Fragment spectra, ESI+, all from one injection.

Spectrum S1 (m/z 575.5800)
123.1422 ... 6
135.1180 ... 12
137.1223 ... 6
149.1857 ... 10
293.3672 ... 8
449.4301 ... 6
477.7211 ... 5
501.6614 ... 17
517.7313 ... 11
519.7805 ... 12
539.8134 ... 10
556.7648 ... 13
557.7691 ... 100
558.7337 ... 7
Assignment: Likely inorganic or metal-containing ion. Retention time: 65.5 min.

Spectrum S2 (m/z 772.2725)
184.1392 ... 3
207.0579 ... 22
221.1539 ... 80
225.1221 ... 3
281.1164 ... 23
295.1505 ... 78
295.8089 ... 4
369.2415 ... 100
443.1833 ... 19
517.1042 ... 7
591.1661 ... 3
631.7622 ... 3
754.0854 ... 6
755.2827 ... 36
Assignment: Likely siloxane background ion. This scan alone may not settle the call. Retention time: 65.5 min.

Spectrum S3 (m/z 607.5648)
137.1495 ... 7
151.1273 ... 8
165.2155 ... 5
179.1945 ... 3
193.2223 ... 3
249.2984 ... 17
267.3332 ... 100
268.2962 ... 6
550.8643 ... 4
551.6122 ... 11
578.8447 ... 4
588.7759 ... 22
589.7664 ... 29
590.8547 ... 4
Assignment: Composition C39H75O4+; not identified further. This scan alone may not settle the call. Retention time: 65.6 min.

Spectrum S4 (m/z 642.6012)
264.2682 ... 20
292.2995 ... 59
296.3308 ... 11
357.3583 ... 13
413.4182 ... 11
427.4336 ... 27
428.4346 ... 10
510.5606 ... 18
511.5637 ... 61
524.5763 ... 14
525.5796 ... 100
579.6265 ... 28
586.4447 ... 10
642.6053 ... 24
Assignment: Ion formula probably C39H80NO5+. Retention time: 65.6 min.

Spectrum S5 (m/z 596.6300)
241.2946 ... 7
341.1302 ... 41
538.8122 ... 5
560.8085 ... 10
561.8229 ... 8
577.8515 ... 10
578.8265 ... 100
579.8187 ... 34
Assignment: Likely inorganic or metal-containing ion. This scan alone may not settle the call. Retention time: 65.6 min.

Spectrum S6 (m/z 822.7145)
252.2684 ... 11 [C17H34N+]
264.2684 ... 100 [C18H34N+]
266.2842 ... 1
280.2997 ... 2
282.2790 ... 11 [C18H36NO+]
292.2998 ... 14 [C20H38N+]
310.3104 ... 1
396.4194 ... 3
630.6538 ... 2
642.6538 ... 3
644.6703 ... 5 [C44H86NO+]
660.6651 ... 3
822.7104 ... 1 [precursor]
Assignment: A weak lead: HexCer 44:1;O2, C50H97NO8, [M+H-H2O]+. Retention time: 65.7 min.

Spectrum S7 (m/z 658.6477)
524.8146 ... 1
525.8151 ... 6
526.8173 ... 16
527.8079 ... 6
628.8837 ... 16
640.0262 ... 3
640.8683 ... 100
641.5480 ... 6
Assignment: Likely inorganic or metal-containing ion. Retention time: 65.8 min.

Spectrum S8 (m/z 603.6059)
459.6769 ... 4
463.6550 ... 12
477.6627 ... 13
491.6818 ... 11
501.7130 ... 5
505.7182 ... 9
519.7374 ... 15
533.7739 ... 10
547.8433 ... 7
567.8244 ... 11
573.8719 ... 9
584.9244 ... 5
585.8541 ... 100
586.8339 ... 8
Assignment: Likely inorganic or metal-containing ion. Retention time: 65.9 min.

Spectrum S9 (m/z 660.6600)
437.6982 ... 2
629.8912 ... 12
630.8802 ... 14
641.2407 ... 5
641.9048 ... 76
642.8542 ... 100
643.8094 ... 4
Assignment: Likely inorganic or metal-containing ion. This scan alone may not settle the call. Retention time: 65.9 min.

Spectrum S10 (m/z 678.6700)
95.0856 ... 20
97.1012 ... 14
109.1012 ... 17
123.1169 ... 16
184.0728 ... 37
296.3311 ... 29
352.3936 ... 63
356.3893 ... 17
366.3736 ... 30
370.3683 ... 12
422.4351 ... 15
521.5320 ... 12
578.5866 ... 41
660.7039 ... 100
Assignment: Small ions: 123.1169 C9H15+, 109.1012 C8H13+, 97.1012 C7H13+, 95.0856 C7H11+. Retention time: 65.9 min.

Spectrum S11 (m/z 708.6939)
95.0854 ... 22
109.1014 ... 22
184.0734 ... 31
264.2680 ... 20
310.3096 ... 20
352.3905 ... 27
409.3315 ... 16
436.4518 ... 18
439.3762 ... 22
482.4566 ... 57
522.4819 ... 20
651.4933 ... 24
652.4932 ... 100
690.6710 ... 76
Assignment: Small ions: 109.1014 C8H13+, 95.0854 C7H11+. Retention time: 66.0 min.

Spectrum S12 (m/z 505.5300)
95.0855 ... 61 [C7H11+]
97.1012 ... 74 [C7H13+]
109.1012 ... 98 [C8H13+]
111.1166 ... 69 [C8H15+]
123.1167 ... 100 [C9H15+]
125.1325 ... 26 [C9H17+]
137.1323 ... 48 [C10H17+]
151.1483 ... 62 [C11H19+]
165.1634 ... 36 [C12H21+]
193.1947 ... 25 [C14H25+]
236.2369 ... 77
237.2408 ... 54
264.2693 ... 33
487.5209 ... 22 [C35H67+ loss of H2O]
Assignment: Likely formula C35H68O ([M+H]+, ion C35H69O+). Retention time: 66.0 min.
Candidates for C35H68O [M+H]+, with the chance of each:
- pentatriacont-26-en-2-one, CCCCCCCCC=CCCCCCCCCCCCCCCCCCCCCCCCC(C)=O 0.07
- pentatriacont-9-en-18-one, CCCCCCCCC=CCCCCCCCC(=O)CCCCCCCCCCCCCCCCC 0.06
- not listed 0.87

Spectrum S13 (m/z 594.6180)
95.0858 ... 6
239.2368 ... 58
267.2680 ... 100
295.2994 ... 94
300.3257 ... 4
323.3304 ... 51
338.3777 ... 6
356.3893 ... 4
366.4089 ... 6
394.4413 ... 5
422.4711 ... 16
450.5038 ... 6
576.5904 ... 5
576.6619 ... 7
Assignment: Candidate ion formulas, none certain: C39H80NO2+ (score 0.82, explains 91%). If right, neutral C39H79NO2, [M+H]+. Assuming C39H80NO2+: assigned ions: 450.5038 C31H64N+, 422.4711 C29H60N+, 394.4413 C27H56N+, 366.4089 C25H52N+, 356.3893 C23H50NO+, 338.3777 C23H48N+, 323.3304 C22H43O+, 300.3257 C19H42NO+, 295.2994 C20H39O+, 267.2680 C18H35O+, 239.2368 C16H31O+, 95.0858 C7H11+. Retention time: 66.0 min.

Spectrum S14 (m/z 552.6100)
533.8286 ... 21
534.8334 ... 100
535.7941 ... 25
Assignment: Likely inorganic or metal-containing ion. Retention time: 66.0 min.

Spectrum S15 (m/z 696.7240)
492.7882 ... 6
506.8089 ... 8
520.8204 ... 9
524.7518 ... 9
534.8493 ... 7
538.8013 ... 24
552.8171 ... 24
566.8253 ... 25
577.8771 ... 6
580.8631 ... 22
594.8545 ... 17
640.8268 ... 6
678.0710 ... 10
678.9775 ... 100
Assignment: Likely inorganic or metal-containing ion. Retention time: 66.1 min.

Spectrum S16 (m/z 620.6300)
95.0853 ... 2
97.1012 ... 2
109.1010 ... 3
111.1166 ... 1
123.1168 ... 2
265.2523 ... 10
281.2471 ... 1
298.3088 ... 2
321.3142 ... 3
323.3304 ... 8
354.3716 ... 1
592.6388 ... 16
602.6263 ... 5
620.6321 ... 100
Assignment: Likely inorganic or metal-containing ion. This scan alone may not settle the call. Retention time: 66.2 min.

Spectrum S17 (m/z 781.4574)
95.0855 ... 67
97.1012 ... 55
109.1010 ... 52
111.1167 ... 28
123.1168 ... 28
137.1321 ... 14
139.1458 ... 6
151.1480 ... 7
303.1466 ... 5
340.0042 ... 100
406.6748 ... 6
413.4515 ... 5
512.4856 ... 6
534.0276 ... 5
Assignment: Small ions: 151.1480 C11H19+, 137.1321 C10H17+, 123.1168 C9H15+, 111.1167 C8H15+, 109.1010 C8H13+, 97.1012 C7H13+, 95.0855 C7H11+. Retention time: 66.3 min.

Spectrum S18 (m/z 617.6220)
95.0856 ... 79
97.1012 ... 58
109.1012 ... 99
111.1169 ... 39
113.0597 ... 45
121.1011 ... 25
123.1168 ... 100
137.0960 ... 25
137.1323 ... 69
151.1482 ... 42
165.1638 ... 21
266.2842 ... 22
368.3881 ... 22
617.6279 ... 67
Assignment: Candidate ion formulas, none certain: C42H81O2+ (score 0.71, explains 92%). Assuming C42H81O2+: fragment formulas: 165.1638 C12H21+, 151.1482 C11H19+, 137.1323 C10H17+, 137.0960 C9H13O+, 123.1168 C9H15+, 121.1011 C9H13+, 113.0597 C6H9O2+, 111.1169 C8H15+, 109.1012 C8H13+, 97.1012 C7H13+, 95.0856 C7H11+. Retention time: 66.3 min.

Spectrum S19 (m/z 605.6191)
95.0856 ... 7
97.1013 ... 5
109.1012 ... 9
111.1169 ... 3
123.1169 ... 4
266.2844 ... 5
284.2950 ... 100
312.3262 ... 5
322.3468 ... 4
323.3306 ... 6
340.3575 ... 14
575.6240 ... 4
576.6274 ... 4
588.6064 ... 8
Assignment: Ion formula probably C41H81O2+. This scan alone may not settle the call. Much of the strong signal is not assigned to this ion. Retention time: 66.4 min.

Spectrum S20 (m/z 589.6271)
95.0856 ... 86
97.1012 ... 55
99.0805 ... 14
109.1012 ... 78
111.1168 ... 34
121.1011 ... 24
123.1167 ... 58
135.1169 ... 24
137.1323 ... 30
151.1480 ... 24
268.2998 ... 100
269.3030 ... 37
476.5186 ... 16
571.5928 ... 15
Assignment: Small ions: 151.1480 C11H19+, 137.1323 C10H17+, 135.1169 C10H15+, 123.1167 C9H15+, 121.1011 C9H13+, 111.1168 C8H15+, 109.1012 C8H13+, 97.1012 C7H13+, 95.0856 C7H11+. Retention time: 66.4 min.

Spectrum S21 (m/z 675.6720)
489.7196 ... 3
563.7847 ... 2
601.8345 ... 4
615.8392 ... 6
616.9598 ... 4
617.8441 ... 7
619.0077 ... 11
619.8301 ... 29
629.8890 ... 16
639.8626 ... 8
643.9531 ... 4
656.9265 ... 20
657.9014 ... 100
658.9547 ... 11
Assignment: Likely inorganic or metal-containing ion. Retention time: 66.4 min.

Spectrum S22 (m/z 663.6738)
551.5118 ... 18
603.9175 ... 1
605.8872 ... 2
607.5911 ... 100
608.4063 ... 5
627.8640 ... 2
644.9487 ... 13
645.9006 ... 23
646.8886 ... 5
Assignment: Likely inorganic or metal-containing ion. Retention time: 66.4 min.

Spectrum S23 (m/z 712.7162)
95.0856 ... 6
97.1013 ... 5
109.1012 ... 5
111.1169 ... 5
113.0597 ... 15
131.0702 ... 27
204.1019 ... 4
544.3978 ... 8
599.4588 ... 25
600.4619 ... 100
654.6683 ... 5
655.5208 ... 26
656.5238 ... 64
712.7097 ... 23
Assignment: Small ions: 97.1013 C7H13+, 95.0856 C7H11+. Retention time: 66.5 min.

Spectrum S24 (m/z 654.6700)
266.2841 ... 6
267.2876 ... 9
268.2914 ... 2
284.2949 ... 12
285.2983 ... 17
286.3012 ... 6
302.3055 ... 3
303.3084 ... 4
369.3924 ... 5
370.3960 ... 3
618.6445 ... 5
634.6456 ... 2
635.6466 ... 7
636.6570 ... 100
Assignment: Likely inorganic or metal-containing ion. This scan alone may not settle the call. Retention time: 66.5 min.

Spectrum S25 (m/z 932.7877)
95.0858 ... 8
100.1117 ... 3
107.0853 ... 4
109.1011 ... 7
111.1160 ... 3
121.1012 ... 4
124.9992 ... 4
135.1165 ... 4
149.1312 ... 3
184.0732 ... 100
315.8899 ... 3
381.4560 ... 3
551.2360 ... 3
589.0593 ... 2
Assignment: Small ions: 109.1011 C8H13+, 95.0858 C7H11+. Retention time: 66.5 min.

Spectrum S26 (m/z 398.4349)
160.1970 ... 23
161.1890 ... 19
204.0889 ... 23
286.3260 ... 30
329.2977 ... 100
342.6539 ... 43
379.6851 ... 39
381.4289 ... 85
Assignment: Composition C26H56NO+; not identified further. This scan alone may not settle the call. Much of the strong signal is not assigned to this ion. Retention time: 66.5 min.

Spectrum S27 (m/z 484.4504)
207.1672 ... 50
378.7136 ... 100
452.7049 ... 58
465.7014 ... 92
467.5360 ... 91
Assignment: Ion formula probably C33H58NO+. This scan alone may not settle the call. Retention time: 66.6 min.

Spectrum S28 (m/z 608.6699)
240.2688 ... 1 [C16H34N+]
253.2526 ... 2 [C17H33O+]
267.2686 ... 1 [C18H35O+]
268.2998 ... 1 [C18H38N+]
284.2953 ... 1 [C18H38NO+]
285.2983 ... 1
296.3310 ... 2 [C20H42N+]
323.3309 ... 2 [C22H43O+]
324.3624 ... 1 [C22H46N+]
352.3934 ... 2 [C24H50N+]
562.5933 ... 1
590.6116 ... 3
590.6884 ... 1
608.6705 ... 100 [precursor]
Assignment: Ion formula probably C41H86NO+. Retention time: 66.6 min.

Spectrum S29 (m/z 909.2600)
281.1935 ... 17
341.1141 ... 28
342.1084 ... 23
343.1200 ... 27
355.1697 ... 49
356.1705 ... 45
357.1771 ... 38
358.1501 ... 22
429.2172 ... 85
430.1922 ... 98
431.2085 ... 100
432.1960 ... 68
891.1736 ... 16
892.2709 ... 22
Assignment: Likely siloxane background ion. This scan alone may not settle the call. Retention time: 66.7 min.

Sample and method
Organism: Homo sapiens
Instrument: LTQ Orbitrap Velos
Time: 36 h
Method: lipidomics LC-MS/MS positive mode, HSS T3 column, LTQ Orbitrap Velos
Material: primary human airway epithelial cells
Treatment: mock infection
Study: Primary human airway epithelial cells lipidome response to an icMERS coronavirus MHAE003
